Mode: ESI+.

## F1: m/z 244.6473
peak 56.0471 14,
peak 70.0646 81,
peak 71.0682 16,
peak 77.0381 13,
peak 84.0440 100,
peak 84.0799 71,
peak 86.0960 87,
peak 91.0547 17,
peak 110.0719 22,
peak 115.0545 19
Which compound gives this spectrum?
Formula: undetermined. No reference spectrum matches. RT = 462 s

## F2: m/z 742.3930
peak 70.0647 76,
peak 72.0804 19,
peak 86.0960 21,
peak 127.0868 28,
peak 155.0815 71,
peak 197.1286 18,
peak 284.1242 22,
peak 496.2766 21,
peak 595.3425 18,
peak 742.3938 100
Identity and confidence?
Small ions: 155.0815 C7H11N2O2+, 127.0868 C6H11N2O+, 86.0960 C5H12N+, 72.0804 C4H10N+, 70.0647 C4H8N+. Formula: undetermined. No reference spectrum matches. RT = 457 s

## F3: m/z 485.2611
peak 70.0648 13 C4H8N+,
peak 84.0440 71 C4H6NO+,
peak 86.0959 68 C5H12N+,
peak 87.0994 7,
peak 132.1019 54 C6H14NO2+,
peak 197.1291 57 C10H17N2O2+,
peak 198.1313 6,
peak 225.1236 10 C11H17N2O3+,
peak 243.1342 100 C11H19N2O4+,
peak 244.1380 11
Which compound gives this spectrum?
Best ion formula, uncertain: C22H37N4O8+. RT = 455 s

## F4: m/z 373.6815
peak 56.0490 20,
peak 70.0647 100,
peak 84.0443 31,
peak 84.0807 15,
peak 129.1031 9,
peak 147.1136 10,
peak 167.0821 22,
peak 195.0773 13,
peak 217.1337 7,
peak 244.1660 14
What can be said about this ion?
Small ions: 167.0821 C8H11N2O2+, 84.0807 C5H10N+, 84.0443 C4H6NO+, 70.0647 C4H8N+, 56.0490 C3H6N+. Formula: undetermined. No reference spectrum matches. RT = 454 s

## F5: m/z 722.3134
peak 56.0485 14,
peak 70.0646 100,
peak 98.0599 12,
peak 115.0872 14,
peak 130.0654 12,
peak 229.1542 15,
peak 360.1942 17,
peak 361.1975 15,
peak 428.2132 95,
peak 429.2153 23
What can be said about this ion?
Small ions: 130.0654 C9H8N+, 115.0872 C5H11N2O+, 98.0599 C5H8NO+, 70.0646 C4H8N+. Formula: undetermined. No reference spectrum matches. RT = 460 s

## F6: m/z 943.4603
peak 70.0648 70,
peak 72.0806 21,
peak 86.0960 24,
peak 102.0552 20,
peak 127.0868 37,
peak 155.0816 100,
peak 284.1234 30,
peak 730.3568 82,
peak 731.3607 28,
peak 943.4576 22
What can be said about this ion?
Small ions: 155.0816 C7H11N2O2+, 127.0868 C6H11N2O+, 102.0552 C4H8NO2+, 86.0960 C5H12N+, 72.0806 C4H10N+, 70.0648 C4H8N+. Formula: undetermined. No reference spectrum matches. RT = 459 s

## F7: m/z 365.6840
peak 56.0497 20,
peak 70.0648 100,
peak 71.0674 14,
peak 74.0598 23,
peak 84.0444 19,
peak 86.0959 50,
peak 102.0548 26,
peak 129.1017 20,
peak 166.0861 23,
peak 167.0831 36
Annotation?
Small ions: 102.0548 C4H8NO2+, 86.0959 C5H12N+, 84.0444 C4H6NO+, 74.0598 C3H8NO+, 70.0648 C4H8N+, 56.0497 C3H6N+. Formula: undetermined. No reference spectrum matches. RT = 462 s

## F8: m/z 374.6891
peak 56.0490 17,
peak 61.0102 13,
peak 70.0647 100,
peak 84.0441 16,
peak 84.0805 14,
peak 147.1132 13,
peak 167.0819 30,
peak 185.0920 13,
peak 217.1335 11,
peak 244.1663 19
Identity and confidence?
Small ions: 167.0819 C8H11N2O2+, 147.1132 C6H15N2O2+, 84.0805 C5H10N+, 84.0441 C4H6NO+, 70.0647 C4H8N+, 56.0490 C3H6N+. Formula: undetermined. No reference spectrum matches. RT = 461 s

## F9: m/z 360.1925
peak 70.0646 100 C4H8N+,
peak 84.0441 4 C4H6NO+,
peak 86.0959 11 C5H12N+,
peak 116.0705 14 C5H10NO2+,
peak 120.0807 17 C8H10N+,
peak 217.1342 25 C13H17N2O+ loss of C6H9NO3,
peak 245.1291 5 C14H17N2O2+ loss of C5H9NO2,
peak 263.1395 23 C14H19N2O3+ loss of C5H7NO
Identity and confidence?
Likely Pro-Pro-Phe, O=C(O)C(Cc1ccccc1)NC(=O)C1CCCN1C(=O)C1CCCN1 or a close isomer (C19H25N3O4, [M+H]+). RT = 455 s.
Ranked candidates for C19H25N3O4 [M+H]+: 0.71 Pro-Pro-Phe, O=C(O)C(Cc1ccccc1)NC(=O)C1CCCN1C(=O)C1CCCN1 | 0.29 something else

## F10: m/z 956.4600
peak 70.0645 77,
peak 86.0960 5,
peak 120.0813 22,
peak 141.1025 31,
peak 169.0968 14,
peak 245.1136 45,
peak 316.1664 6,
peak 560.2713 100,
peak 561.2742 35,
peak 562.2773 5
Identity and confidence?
Small ions: 141.1025 C7H13N2O+, 120.0813 C8H10N+, 86.0960 C5H12N+. Formula: undetermined. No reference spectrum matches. RT = 467 s

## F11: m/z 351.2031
peak 69.0705 12 C5H9+,
peak 70.0652 100 C4H8N+,
peak 72.0820 21,
peak 84.0439 36 C4H6NO+,
peak 84.0805 15 C5H10N+,
peak 118.0658 12 C8H8N+,
peak 120.0813 26 C8H10N+,
peak 159.0681 12 C10H9NO+•,
peak 159.0793 10 C9H9N3+•,
peak 250.1633 10
Annotation?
Best ion formula, uncertain: C17H27N4O4+. RT = 467 s.
Ranked candidates for C17H26N4O4 [M+H]+: 0.10 CC(=O)N1CCCC1C(=O)N1CCCC1C(=O)N1CCCC1C(N)=O | 0.90 something else

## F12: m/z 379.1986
peak 70.0647 100 C4H8N+,
peak 72.0797 31,
peak 84.0441 32 C4H6NO+,
peak 86.0962 43 C5H12N+,
peak 110.0713 20 C5H8N3+,
peak 116.0702 11 C5H10NO2+,
peak 120.0799 13 C8H10N+,
peak 129.1017 16 C6H13N2O+,
peak 137.0780 12,
peak 183.1506 11
What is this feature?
Best ion formula, uncertain: C18H27N4O5+. This scan alone may not settle the call. RT = 467 s

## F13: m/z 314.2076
peak 56.0490 28 C3H6N+,
peak 69.0693 25 C5H9+,
peak 72.0800 13 C4H10N+,
peak 86.0957 39 C5H12N+,
peak 98.0964 26 C6H12N+,
peak 112.1123 67 C7H14N+,
peak 155.1181 54 C8H15N2O+ loss of C7H13NO3,
peak 169.1341 34 C9H17N2O+ loss of C6H11NO3,
peak 197.1291 15 C10H17N2O2+ loss of C5H11NO2,
peak 201.1240 100 C9H17N2O3+ loss of C6H11NO
Best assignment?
Ion C15H28N3O4+, likely [M+H]+ of C15H27N3O4; structure open. RT = 462 s

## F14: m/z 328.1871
peak 55.0535 14 C4H7+,
peak 70.0646 76 C4H8N+,
peak 71.0682 6,
peak 72.0803 100 C4H10N+,
peak 84.0442 39 C4H6NO+,
peak 86.0962 16 C5H12N+,
peak 118.0863 35 C5H12NO2+,
peak 169.1340 21 C9H17N2O+ loss of C6H9NO4,
peak 183.1127 52 C9H15N2O2+ loss of C6H11NO3,
peak 229.1538 9
What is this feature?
Ion C15H26N3O5+, likely [M+H]+ of C15H25N3O5; structure open. RT = 452 s.
Ranked candidates: 0.16 CC(C)C(NC(=O)C(NC(=O)C1CCC(=O)N1)C(C)C)C(=O)O as [M+H]+ (in silico) | 0.10 Glu-Val-Val, CC(C)C(NC(=O)C(NC(=O)C(N)CCC(=O)O)C(C)C)C(=O)O as [M+H-H2O]+ | 0.74 something else

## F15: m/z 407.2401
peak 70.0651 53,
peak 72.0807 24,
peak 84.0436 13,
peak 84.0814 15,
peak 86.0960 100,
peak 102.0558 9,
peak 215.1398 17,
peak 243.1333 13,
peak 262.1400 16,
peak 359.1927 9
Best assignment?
Small ions: 86.0960 C5H12N+, 84.0814 C5H10N+, 72.0807 C4H10N+, 70.0651 C4H8N+. Formula: undetermined. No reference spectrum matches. RT = 456 s

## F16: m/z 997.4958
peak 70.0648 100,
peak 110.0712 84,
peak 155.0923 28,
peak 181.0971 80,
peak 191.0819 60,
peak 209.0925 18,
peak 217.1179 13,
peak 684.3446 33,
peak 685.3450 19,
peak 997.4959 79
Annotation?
Small ions: 155.0923 C6H11N4O+, 110.0712 C5H8N3+, 70.0648 C4H8N+. Formula: undetermined. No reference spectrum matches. RT = 459 s

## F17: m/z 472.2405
peak 60.0440 21 C2H6NO+,
peak 70.0648 100 C4H8N+,
peak 72.0801 72 C4H10N+,
peak 84.0444 39 C4H6NO+,
peak 86.0960 37 C5H12N+,
peak 102.0550 45 C4H8NO2+,
peak 106.0501 33 C3H8NO3+,
peak 155.0823 22 C7H11N2O2+,
peak 186.1238 52 C8H16N3O2+,
peak 284.1250 24 C12H18N3O5+ loss of C8H16N2O3
Annotation?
Best ion formula, uncertain: C20H34N5O8+. The call may need more than this one scan. RT = 463 s

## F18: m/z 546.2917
peak 70.0646 100 C4H8N+,
peak 72.0802 17 C4H10N+,
peak 116.0708 22 C5H10NO2+,
peak 136.0760 22 C8H10NO+,
peak 143.1181 14 C7H15N2O+,
peak 233.1287 44 C13H17N2O2+,
peak 261.1235 56 C14H17N2O3+,
peak 262.1278 8,
peak 279.1340 8 C14H19N2O4+,
peak 376.1867 18 C19H26N3O5+ loss of C8H14N2O2
Which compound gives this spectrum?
Tentatively CC(N)C(=O)NC(C(=O)N1CCCC1C(=O)NC(Cc1ccc(O)cc1)C(=O)N1CCCC1C(=O)O)C(C)C or a related isomer (C27H39N5O7, [M+H]+). RT = 461 s.
Ranked candidates for C27H39N5O7 [M+H]+: 0.56 CC(N)C(=O)NC(C(=O)N1CCCC1C(=O)NC(Cc1ccc(O)cc1)C(=O)N1CCCC1C(=O)O)C(C)C | 0.44 something else

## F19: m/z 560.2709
peak 70.0647 100 C4H8N+,
peak 86.0965 6 C5H12N+,
peak 110.0717 8 C5H8N3+,
peak 120.0812 30 C8H10N+,
peak 141.1022 21 C7H13N2O+,
peak 169.0977 33 C8H13N2O2+,
peak 245.1136 74 C10H17N2O5+,
peak 246.1167 8,
peak 392.1813 7 C19H26N3O6+ loss of C8H12N2O2,
peak 560.2700 9 precursor
Which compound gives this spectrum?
Likely CC(N)C(=O)N1CCCC1C(=O)NC(Cc1ccccc1)C(=O)N1CCCC1C(=O)NC(CCC(=O)O)C(=O)O or a close isomer (C27H37N5O8, [M+H]+). RT = 459 s.
Ranked candidates for C27H37N5O8 [M+H]+: 0.76 CC(N)C(=O)N1CCCC1C(=O)NC(Cc1ccccc1)C(=O)N1CCCC1C(=O)NC(CCC(=O)O)C(=O)O | 0.24 something else

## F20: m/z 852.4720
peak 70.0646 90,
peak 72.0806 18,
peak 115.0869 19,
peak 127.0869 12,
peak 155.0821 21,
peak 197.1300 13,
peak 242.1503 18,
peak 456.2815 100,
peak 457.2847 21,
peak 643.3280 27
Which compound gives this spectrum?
Small ions: 155.0821 C7H11N2O2+, 127.0869 C6H11N2O+, 115.0869 C5H11N2O+, 72.0806 C4H10N+, 70.0646 C4H8N+. Formula: undetermined. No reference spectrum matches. RT = 467 s

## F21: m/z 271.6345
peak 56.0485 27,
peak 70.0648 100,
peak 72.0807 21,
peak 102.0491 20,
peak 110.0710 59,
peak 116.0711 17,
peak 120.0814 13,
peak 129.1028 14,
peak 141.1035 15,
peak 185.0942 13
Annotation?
Small ions: 70.0648 C4H8N+. Formula: undetermined. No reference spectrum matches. RT = 466 s

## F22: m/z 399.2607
peak 70.0645 100 C4H8N+,
peak 71.0676 6,
peak 72.0802 18 C4H10N+,
peak 86.0962 7 C5H12N+,
peak 143.1178 17 C7H15N2O+,
peak 171.1124 5 C8H15N2O2+,
peak 183.1488 5 C10H19N2O+,
peak 229.1547 88 C11H21N2O3+ loss of C8H14N2O2,
peak 230.1579 6
What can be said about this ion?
Tentatively CCC(C)C(NC(=O)C1CCCN1C(=O)C(NC(=O)C(C)N)C(C)C)C(=O)O or a related isomer (C19H34N4O5, [M+H]+). RT = 458 s.
Ranked candidates for C19H34N4O5 [M+H]+: 0.36 CCC(C)C(NC(=O)C1CCCN1C(=O)C(NC(=O)C(C)N)C(C)C)C(=O)O | 0.03 CC(C)CC(NC(=O)C1CCCN1C(=O)C(NC(=O)C(C)N)C(C)C)C(=O)O (in silico) | 0.61 something else

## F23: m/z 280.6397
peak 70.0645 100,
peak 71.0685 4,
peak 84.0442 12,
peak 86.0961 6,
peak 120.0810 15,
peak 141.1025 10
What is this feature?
Small ions: 70.0645 C4H8N+. Formula: undetermined. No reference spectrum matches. RT = 464 s

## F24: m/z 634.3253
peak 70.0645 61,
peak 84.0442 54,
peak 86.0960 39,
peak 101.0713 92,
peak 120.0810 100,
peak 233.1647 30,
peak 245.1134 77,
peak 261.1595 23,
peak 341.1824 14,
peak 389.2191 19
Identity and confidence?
Small ions: 120.0810 C8H10N+, 101.0713 C4H9N2O+, 86.0960 C5H12N+, 84.0442 C4H6NO+, 70.0645 C4H8N+. Formula: undetermined. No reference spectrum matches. RT = 457 s

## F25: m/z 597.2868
peak 70.0644 42 C4H8N+,
peak 84.0441 33 C4H6NO+,
peak 86.0959 7 C5H12N+,
peak 101.0713 22 C4H9N2O+,
peak 132.1018 6 C6H14NO2+,
peak 183.1486 5 C10H19N2O+,
peak 229.1547 100 C11H21N2O3+,
peak 230.1586 10,
peak 241.0821 7 C10H13N2O5+,
peak 369.1403 6 C15H21N4O7+
What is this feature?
Ion C26H41N6O10+, likely [M+H]+ of C26H40N6O10; structure open. RT = 451 s

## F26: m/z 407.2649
peak 70.0644 100 C4H8N+,
peak 72.0800 18 C4H10N+,
peak 84.0444 26 C4H6NO+,
peak 84.0808 23 C5H10N+,
peak 86.0956 47 C5H12N+,
peak 110.0710 13 C5H8N3+,
peak 129.1027 9 C6H13N2O+,
peak 130.0494 11 C5H8NO3+,
peak 136.0748 12 C6H8N4+•,
peak 183.1480 9
What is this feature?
Ion C21H35N4O4+, likely [M+H-H2O]+ of C21H36N4O5; structure open. This scan alone may not settle the call. RT = 450 s.
Ranked candidates for C21H36N4O5 [M+H-H2O]+: 0.10 CC(C)CC(N)C(=O)N1CCCC1C(=O)NC(C(=O)N1CCCC1C(=O)O)C(C)C (in silico) | 0.03 CCC(C)C(N)C(=O)N1CCCC1C(=O)NC(C(=O)N1CCCC1C(=O)O)C(C)C (in silico) | 0.87 something else

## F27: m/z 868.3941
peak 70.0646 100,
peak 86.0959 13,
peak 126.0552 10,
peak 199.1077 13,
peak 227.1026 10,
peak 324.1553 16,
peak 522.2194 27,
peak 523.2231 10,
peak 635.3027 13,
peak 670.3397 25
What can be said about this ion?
Small ions: 126.0552 C6H8NO2+, 86.0959 C5H12N+, 70.0646 C4H8N+. Formula: undetermined. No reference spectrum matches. RT = 465 s

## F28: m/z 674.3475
peak 70.0647 88 C4H8N+,
peak 72.0802 14 C4H10N+,
peak 86.0965 8 C5H12N+,
peak 130.0503 8 C5H8NO3+,
peak 136.0756 8 C8H10NO+,
peak 147.0769 15 C5H11N2O3+,
peak 233.1290 9 C13H17N2O2+,
peak 244.1294 100 C10H18N3O4+,
peak 245.1322 9,
peak 504.2446 20
Best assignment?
Ion C30H49N7NaO9+, likely [M+Na]+ of C30H49N7O9; structure open. Another ion of the same compound would help confirm this. RT = 454 s

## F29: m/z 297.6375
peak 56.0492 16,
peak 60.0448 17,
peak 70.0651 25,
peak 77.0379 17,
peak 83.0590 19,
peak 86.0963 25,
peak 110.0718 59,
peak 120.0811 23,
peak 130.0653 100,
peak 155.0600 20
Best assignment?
Small ions: 86.0963 C5H12N+, 70.0651 C4H8N+, 60.0448 C2H6NO+, 56.0492 C3H6N+. Formula: undetermined. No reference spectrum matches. RT = 460 s

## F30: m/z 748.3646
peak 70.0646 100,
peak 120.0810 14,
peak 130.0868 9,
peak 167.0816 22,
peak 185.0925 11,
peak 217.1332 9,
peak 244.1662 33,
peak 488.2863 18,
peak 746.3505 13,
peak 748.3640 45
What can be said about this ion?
Small ions: 167.0816 C8H11N2O2+, 130.0868 C6H12NO2+, 120.0810 C8H10N+, 70.0646 C4H8N+. Tentative formulas, best first: C37H54N3O13+ (score 0.29, explains 90%). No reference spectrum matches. RT = 462 s

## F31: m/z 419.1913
peak 70.0644 61 C4H8N+,
peak 72.0801 19 C4H10N+,
peak 84.0445 19 C4H6NO+,
peak 84.0806 16 C5H10N+,
peak 86.0957 31 C5H12N+,
peak 120.0816 7 C8H10N+,
peak 130.0653 7 C9H8N+,
peak 306.1069 83 C12H17N3NaO5+ loss of C6H11NO,
peak 307.1079 10,
peak 419.1906 100 precursor
Best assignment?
Ion C18H28N4NaO6+, likely [M+Na]+ of C18H28N4O6; structure open. This scan alone may not settle the call. RT = 467 s

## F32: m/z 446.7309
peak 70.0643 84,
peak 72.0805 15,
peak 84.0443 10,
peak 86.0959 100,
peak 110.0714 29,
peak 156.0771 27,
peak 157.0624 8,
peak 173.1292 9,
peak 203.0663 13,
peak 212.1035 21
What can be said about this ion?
Small ions: 156.0771 C6H10N3O2+, 110.0714 C5H8N3+, 86.0959 C5H12N+, 84.0443 C4H6NO+, 72.0805 C4H10N+. Formula: undetermined. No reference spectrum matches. RT = 452 s

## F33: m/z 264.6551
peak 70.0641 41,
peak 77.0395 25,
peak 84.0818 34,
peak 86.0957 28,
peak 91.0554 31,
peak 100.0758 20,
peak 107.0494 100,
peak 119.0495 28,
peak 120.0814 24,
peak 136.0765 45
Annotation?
Formula: undetermined. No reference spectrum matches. RT = 453 s

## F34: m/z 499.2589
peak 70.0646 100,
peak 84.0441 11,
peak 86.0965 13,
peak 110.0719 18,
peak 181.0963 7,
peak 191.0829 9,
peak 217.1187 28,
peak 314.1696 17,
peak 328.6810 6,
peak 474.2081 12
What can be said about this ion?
Small ions: 86.0965 C5H12N+, 84.0441 C4H6NO+, 70.0646 C4H8N+. Formula: undetermined. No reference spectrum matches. RT = 457 s

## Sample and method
Sample origin: Pseudomonas aeruginosa
MS platform: timsTOF Pro
This injection: medium: LB medium; extract: methanol; strain: isolate CH2690; material: bacterial cell pellet; method: reversed-phase C18 LC-MS, ESI positive, timsTOF Pro; time: grown to OD600 about 2
Dataset: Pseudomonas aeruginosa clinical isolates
